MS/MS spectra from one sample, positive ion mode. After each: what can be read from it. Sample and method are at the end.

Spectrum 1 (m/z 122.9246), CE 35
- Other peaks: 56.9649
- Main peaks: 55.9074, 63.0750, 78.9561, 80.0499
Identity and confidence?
Likely inorganic or metal-containing ion. Retention time: 435 s.

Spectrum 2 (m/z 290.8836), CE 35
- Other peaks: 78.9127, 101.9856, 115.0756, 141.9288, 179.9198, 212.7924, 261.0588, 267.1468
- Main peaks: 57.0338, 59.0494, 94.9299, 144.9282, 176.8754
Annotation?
Likely inorganic or metal-containing ion. The spectrum may be mixed. Retention time: 434 s.

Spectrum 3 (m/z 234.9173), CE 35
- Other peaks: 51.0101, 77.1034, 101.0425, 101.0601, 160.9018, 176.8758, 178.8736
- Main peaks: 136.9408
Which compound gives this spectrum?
Likely inorganic or metal-containing ion. Retention time: 433 s.

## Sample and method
Organism or sample type: Vibrio cholerae
MS platform: Thermo Fusion Orbitrap
This injection: strain: N16961 background; material: bacterial cells; method: hilic pos; factor: mutanat; sample source: Bacterial origin
Dataset: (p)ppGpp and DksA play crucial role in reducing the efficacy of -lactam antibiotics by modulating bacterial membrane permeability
